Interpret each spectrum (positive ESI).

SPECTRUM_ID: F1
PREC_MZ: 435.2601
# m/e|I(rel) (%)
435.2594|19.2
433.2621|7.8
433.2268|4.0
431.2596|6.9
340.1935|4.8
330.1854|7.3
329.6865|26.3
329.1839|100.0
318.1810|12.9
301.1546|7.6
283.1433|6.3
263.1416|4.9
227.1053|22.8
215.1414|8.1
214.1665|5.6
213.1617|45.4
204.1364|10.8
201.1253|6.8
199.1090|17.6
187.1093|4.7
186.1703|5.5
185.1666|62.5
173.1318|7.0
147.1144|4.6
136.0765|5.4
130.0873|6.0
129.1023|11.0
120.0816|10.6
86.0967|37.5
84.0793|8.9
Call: Fragments with one fitting formula: 120.0816 C8H10N+, 86.0967 C5H12N+. Possible markers: 86.0967 (leucine or isoleucine immonium). It comes off at 2.4 min.

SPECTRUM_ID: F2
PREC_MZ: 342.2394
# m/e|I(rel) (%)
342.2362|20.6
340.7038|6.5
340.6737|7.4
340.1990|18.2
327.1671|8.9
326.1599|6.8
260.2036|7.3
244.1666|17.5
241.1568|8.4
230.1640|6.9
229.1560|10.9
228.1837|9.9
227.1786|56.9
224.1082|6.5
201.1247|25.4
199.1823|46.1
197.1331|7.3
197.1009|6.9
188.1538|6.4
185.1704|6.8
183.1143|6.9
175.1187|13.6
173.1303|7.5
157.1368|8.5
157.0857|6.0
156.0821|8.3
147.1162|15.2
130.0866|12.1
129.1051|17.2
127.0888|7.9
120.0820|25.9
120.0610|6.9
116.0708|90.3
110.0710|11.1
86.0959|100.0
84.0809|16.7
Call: Ion formula probably C17H32N3O4+. (p = 0.59). It comes off at 2.4 min.
Annotated peaks: m/z 342.2362 precursor; m/z 244.1666 C11H22N3O3+; m/z 241.1568 C12H21N2O3+; m/z 229.1560 C11H21N2O3+; m/z 227.1786 C12H23N2O2+; m/z 201.1247 C9H17N2O3+; m/z 199.1823 C11H23N2O+; m/z 197.1331 C15H17+; m/z 183.1143 C9H15N2O2+; m/z 173.1303 C8H17N2O2+; m/z 157.0857 C8H13O3+; m/z 156.0821 C11H10N+; m/z 147.1162 C11H15+; m/z 130.0866 C6H12NO2+; m/z 120.0820 C8H10N+; m/z 116.0708 C5H10NO2+; m/z 110.0710 C5H8N3+; m/z 86.0959 C5H12N+; m/z 84.0809 C5H10N+
Chance of each structure for C17H31N3O4 [M+H]+: 19% Leu-Ile-Pro, CCC(C)C(NC(=O)C(N)CC(C)C)C(=O)N1CCCC1C(=O)O; 14% Ile-Leu-Pro, CCC(C)C(N)C(=O)NC(CC(C)C)C(=O)N1CCCC1C(=O)O; 14% Leu-Leu-Pro, CC(C)CC(N)C(=O)NC(CC(C)C)C(=O)N1CCCC1C(=O)O; 8% Ile-Ile-Pro, CCC(C)C(N)C(=O)NC(C(=O)N1CCCC1C(=O)O)C(C)CC; 45% something else

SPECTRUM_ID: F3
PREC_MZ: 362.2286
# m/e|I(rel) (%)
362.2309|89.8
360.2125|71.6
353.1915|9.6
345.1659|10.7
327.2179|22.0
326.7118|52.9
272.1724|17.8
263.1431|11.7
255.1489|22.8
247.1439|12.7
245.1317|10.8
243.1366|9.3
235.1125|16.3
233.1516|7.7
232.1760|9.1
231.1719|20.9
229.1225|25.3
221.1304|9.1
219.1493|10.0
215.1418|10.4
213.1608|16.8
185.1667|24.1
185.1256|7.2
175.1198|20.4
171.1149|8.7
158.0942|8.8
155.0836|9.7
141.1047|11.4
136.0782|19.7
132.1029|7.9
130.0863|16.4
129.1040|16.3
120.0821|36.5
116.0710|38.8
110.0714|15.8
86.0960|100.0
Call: Fragments with one fitting formula: 129.1040 C6H13N2O+, 116.0710 C5H10NO2+, 86.0960 C5H12N+. Possible markers: 86.0960 (leucine or isoleucine immonium). It comes off at 2.4 min.

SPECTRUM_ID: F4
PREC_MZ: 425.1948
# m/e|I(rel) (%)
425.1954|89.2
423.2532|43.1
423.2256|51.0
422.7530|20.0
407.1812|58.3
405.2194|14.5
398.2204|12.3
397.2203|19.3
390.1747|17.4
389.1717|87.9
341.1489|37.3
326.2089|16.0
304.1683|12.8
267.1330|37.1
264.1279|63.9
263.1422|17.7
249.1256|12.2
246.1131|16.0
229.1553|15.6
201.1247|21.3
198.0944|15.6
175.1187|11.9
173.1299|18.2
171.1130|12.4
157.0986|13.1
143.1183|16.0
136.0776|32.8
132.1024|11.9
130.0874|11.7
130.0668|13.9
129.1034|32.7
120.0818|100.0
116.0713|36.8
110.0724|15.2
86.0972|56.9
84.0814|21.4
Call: Ion formula probably C21H25N6O4+. (p = 0.51). It comes off at 2.4 min.
Annotated peaks: m/z 425.1954 precursor; m/z 407.1812 C21H23N6O3+; m/z 389.1717 C21H21N6O2+; m/z 304.1683 C16H22N3O3+; m/z 267.1330 C13H19N2O4+; m/z 264.1279 C15H14N5+; m/z 249.1256 C13H17N2O3+; m/z 246.1131 C14H16NO3+; m/z 201.1247 C9H17N2O3+; m/z 175.1187 C6H15N4O2+; m/z 173.1299 C8H17N2O2+; m/z 171.1130 C8H15N2O2+; m/z 157.0986 C7H13N2O2+; m/z 143.1183 C7H15N2O+; m/z 136.0776 C8H10NO+; m/z 132.1024 C6H14NO2+; m/z 130.0874 C6H12NO2+; m/z 130.0668 C9H8N+; m/z 129.1034 C6H13N2O+; m/z 120.0818 C8H10N+; m/z 116.0713 C5H10NO2+; m/z 110.0724 C5H8N3+; m/z 86.0972 C5H12N+; m/z 84.0814 C5H10N+

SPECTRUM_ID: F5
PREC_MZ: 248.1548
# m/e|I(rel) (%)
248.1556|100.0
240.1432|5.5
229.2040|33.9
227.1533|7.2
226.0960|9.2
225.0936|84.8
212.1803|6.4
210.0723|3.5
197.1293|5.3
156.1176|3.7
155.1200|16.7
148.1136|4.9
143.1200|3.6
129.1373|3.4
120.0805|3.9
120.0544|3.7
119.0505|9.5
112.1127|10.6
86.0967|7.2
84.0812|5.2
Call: Fragments with one fitting formula: 155.1200 C8H15N2O+, 112.1127 C7H14N+, 86.0967 C5H12N+, 84.0812 C5H10N+. It comes off at 2.4 min.

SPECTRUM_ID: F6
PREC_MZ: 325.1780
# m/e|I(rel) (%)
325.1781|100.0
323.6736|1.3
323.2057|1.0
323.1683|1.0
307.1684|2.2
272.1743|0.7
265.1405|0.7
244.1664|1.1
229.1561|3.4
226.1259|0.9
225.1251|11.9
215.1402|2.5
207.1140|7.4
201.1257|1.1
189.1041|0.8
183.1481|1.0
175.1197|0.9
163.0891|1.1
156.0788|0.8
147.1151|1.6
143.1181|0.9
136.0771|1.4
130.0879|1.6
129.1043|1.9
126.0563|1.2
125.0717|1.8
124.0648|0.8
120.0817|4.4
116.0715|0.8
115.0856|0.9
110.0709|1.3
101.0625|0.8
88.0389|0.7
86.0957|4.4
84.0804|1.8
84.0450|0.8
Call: Neutral losses: H2O to 307.1684. Fragments with one fitting formula: 129.1043 C6H13N2O+, 120.0817 C8H10N+, 116.0715 C5H10NO2+, 115.0856 C5H11N2O+, 88.0389 C3H6NO2+, 86.0957 C5H12N+, 84.0804 C5H10N+, 84.0450 C4H6NO+. Possible markers: 120.0817 (phenylalanine immonium), 86.0957 (leucine or isoleucine immonium), 84.0804 (lysine or pipecolate immonium). Formula candidates: C16H25N2O5+ (score 0.43, explains 86%). It comes off at 2.3 min.

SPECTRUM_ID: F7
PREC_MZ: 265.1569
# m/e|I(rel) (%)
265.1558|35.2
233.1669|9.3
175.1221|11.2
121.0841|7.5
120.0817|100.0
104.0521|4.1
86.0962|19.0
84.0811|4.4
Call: Likely Phenylalanylvaline, CC(C)C(NC(=O)C(N)Cc1ccccc1)C(=O)O or a close isomer (C14H20N2O3, [M+H]+). Likely class: Carboxylic acids and derivatives. (p = 0.88). It comes off at 2.1 min.
Annotated peaks: m/z 265.1558 precursor; m/z 175.1221 C11H15N2+; m/z 120.0817 C8H10N+; m/z 86.0962 C5H12N+; m/z 84.0811 C5H10N+
Chance of each structure for C14H20N2O3 [M+H]+: 88% Phenylalanylvaline, CC(C)C(NC(=O)C(N)Cc1ccccc1)C(=O)O; 12% something else

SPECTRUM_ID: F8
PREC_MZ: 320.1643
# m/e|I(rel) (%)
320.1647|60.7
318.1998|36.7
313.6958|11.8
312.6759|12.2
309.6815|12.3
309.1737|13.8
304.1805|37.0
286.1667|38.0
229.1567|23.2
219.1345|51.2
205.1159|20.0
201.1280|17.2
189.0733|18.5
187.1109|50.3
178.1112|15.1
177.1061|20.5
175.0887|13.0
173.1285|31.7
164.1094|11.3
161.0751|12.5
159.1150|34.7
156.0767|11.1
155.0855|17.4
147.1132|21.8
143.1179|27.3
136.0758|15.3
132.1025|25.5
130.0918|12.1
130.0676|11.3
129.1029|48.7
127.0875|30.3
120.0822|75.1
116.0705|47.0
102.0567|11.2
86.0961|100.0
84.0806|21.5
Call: Ion formula probably C16H22N3O4+. A better scan would help confirm this. (p = 0.70). It comes off at 2.3 min.
Annotated peaks: m/z 320.1647 precursor; m/z 201.1280 C14H17O+; m/z 175.0887 C10H11N2O+; m/z 173.1285 C8H17N2O2+; m/z 164.1094 C10H14NO+; m/z 159.1150 C7H15N2O2+; m/z 156.0767 C6H10N3O2+; m/z 155.0855 C12H11+; m/z 147.1132 C6H15N2O2+; m/z 143.1179 C7H15N2O+; m/z 136.0758 C8H10NO+; m/z 132.1025 C6H14NO2+; m/z 129.1029 C6H13N2O+; m/z 127.0875 C6H11N2O+; m/z 120.0822 C8H10N+; m/z 116.0705 C5H10NO2+; m/z 102.0567 C4H8NO2+; m/z 86.0961 C5H12N+; m/z 84.0806 C5H10N+
Chance of each structure for C16H21N3O4 [M+H]+: 6% Gly-Phe-Pro, NCC(=O)NC(Cc1ccccc1)C(=O)N1CCCC1C(=O)O; 6% Gly-Pro-Phe, NCC(=O)N1CCCC1C(=O)NC(Cc1ccccc1)C(=O)O; 88% something else

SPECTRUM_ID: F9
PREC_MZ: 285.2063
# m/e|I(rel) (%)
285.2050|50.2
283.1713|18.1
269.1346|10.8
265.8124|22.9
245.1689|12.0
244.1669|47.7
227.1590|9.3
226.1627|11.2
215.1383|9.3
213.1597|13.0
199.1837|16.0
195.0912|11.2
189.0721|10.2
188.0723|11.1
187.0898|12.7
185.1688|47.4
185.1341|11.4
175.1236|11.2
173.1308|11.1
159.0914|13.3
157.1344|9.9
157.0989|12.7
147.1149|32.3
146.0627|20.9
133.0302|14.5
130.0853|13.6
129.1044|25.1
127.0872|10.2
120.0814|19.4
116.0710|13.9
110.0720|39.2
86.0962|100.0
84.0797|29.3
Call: Fragments with one fitting formula: 120.0814 C8H10N+, 86.0962 C5H12N+, 84.0797 C5H10N+. Possible markers: 120.0814 (phenylalanine immonium), 86.0962 (leucine or isoleucine immonium), 84.0797 (lysine or pipecolate immonium). It comes off at 2.4 min.

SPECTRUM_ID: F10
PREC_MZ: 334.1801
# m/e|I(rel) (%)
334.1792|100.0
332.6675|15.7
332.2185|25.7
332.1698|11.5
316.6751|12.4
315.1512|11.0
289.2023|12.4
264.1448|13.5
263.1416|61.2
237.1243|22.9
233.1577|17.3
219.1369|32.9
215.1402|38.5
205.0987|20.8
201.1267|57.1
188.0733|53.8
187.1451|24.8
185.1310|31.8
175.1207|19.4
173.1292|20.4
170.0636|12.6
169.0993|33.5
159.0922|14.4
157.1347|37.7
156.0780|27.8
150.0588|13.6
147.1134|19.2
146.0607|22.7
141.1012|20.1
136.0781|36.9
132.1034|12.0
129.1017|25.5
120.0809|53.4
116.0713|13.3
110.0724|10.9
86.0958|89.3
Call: Ion C17H24N3O4+, likely [M+H]+ of C17H23N3O4; structure open. A better scan would help confirm this. (p = 0.71). It comes off at 2.3 min.
Annotated peaks: m/z 334.1792 precursor; m/z 263.1416 C14H19N2O3+; m/z 237.1243 C12H17N2O3+; m/z 215.1402 C10H19N2O3+; m/z 205.0987 C11H13N2O2+; m/z 188.0733 C11H10NO2+; m/z 187.1451 C9H19N2O2+; m/z 185.1310 C9H17N2O2+; m/z 173.1292 C8H17N2O2+; m/z 169.0993 C8H13N2O2+; m/z 159.0922 C10H11N2+; m/z 157.1347 C8H17N2O+; m/z 156.0780 C6H10N3O2+; m/z 147.1134 C6H15N2O2+; m/z 146.0607 C9H8NO+; m/z 141.1012 C7H13N2O+; m/z 132.1034 C6H14NO2+; m/z 129.1017 C6H13N2O+; m/z 120.0809 C8H10N+; m/z 116.0713 C5H10NO2+; m/z 110.0724 C5H8N3+; m/z 86.0958 C5H12N+

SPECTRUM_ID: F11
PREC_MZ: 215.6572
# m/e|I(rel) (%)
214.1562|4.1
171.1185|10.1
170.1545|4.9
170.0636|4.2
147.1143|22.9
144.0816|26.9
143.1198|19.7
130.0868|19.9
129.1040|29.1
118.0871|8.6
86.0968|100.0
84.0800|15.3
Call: Not annotated. It comes off at 2.0 min.

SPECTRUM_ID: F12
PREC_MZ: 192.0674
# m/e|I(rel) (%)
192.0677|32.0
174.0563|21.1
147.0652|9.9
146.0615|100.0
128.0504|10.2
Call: [M+H]+ of C10H9NO3, probably (2-oxo-2,3-dihydro-1H-indol-3-yl)acetic acid, O=C(O)CC1C(O)=Nc2ccccc21. Likely class: Indoles and derivatives. (p = 0.78). It comes off at 2.4 min.
Annotated peaks: m/z 192.0677 precursor; m/z 174.0563 C10H8NO2+; m/z 146.0615 C9H8NO+; m/z 128.0504 C9H6N+
Chance of each structure for C10H9NO3 [M+H]+: 78% (2-oxo-2,3-dihydro-1H-indol-3-yl)acetic acid, O=C(O)CC1C(O)=Nc2ccccc21; 3% 4-hydroxy-1,2-dihydroquinoline-2-carboxylic acid, O=C(O)C1C=C(O)c2ccccc2N1; 19% something else

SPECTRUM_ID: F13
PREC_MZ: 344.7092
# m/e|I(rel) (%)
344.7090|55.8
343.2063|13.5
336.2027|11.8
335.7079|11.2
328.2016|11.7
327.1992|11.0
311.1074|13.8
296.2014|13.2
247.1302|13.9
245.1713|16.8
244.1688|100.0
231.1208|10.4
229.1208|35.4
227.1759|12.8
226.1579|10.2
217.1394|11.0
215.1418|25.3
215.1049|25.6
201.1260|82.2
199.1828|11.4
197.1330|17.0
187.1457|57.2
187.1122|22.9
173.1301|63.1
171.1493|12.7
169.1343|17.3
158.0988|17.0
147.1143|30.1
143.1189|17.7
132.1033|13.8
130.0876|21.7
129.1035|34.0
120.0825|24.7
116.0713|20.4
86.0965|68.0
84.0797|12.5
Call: Fragments with one fitting formula: 116.0713 C5H10NO2+, 86.0965 C5H12N+, 84.0797 C5H10N+. Possible markers: 86.0965 (leucine or isoleucine immonium). It comes off at 2.3 min.

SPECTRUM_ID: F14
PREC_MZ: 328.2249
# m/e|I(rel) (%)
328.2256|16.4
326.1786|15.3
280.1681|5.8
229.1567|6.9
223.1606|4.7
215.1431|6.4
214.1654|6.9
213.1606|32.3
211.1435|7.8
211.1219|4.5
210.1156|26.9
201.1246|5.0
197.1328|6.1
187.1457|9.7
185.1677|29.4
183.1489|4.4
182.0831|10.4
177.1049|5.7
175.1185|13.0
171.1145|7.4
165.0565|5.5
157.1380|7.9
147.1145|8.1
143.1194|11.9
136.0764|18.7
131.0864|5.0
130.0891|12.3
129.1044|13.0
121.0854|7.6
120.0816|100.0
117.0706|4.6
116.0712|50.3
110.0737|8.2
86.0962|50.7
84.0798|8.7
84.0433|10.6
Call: Ion formula probably C16H30N3O4+. A better scan would help confirm this. (p = 0.81). It comes off at 2.2 min.
Annotated peaks: m/z 328.2256 precursor; m/z 280.1681 C14H22N3O3+; m/z 229.1567 C11H21N2O3+; m/z 215.1431 C15H19O+; m/z 213.1606 C11H21N2O2+; m/z 211.1435 C11H19N2O2+; m/z 201.1246 C9H17N2O3+; m/z 197.1328 C15H17+; m/z 187.1457 C9H19N2O2+; m/z 183.1489 C10H19N2O+; m/z 182.0831 C9H12NO3+; m/z 171.1145 C8H15N2O2+; m/z 165.0565 C9H9O3+; m/z 147.1145 C6H15N2O2+; m/z 143.1194 C7H15N2O+; m/z 136.0764 C8H10NO+; m/z 131.0864 C10H11+; m/z 129.1044 C6H13N2O+; m/z 120.0816 C8H10N+; m/z 117.0706 C9H9+; m/z 116.0712 C5H10NO2+; m/z 86.0962 C5H12N+; m/z 84.0798 C5H10N+; m/z 84.0433 C4H6NO+
Chance of each structure for C16H29N3O4 [M+H]+: 10% Ile-Val-Pro, CCC(C)C(N)C(=O)NC(C(=O)N1CCCC1C(=O)O)C(C)C; 10% Leu-Val-Pro, CC(C)CC(N)C(=O)NC(C(=O)N1CCCC1C(=O)O)C(C)C; 9% Val-Ile-Pro, CCC(C)C(NC(=O)C(N)C(C)C)C(=O)N1CCCC1C(=O)O; 8% Val-Leu-Pro, CC(C)CC(NC(=O)C(N)C(C)C)C(=O)N1CCCC1C(=O)O; 63% something else

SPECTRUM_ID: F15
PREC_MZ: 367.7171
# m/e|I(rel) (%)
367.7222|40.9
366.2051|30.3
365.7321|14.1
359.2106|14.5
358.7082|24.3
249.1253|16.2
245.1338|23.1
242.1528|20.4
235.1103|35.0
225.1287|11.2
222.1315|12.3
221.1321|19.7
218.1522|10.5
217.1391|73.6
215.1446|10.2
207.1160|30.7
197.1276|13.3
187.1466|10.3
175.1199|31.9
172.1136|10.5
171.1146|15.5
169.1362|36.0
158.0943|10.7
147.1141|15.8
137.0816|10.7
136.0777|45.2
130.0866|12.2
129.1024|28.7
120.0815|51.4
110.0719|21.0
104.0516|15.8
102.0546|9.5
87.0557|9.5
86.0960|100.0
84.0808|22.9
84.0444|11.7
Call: Fragments with one fitting formula: 120.0815 C8H10N+, 102.0546 C4H8NO2+, 87.0557 C3H7N2O+, 86.0960 C5H12N+, 84.0808 C5H10N+. Possible markers: 120.0815 (phenylalanine immonium), 86.0960 (leucine or isoleucine immonium), 84.0808 (lysine or pipecolate immonium). It comes off at 2.4 min.

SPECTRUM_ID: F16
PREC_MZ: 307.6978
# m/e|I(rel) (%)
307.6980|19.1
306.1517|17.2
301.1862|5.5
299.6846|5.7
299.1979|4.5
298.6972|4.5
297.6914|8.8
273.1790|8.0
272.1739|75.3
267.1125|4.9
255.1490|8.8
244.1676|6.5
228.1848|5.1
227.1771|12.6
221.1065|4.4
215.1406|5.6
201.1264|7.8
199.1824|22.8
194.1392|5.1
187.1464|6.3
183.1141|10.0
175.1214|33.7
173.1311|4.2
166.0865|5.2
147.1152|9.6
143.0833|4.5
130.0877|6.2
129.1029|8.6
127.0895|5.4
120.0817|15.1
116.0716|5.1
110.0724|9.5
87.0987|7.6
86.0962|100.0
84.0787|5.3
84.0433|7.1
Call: Fragments with one fitting formula: 86.0962 C5H12N+. Possible markers: 86.0962 (leucine or isoleucine immonium). It comes off at 2.0 min.

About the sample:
Species: Mus musculus
Instrument: maXis
Preparation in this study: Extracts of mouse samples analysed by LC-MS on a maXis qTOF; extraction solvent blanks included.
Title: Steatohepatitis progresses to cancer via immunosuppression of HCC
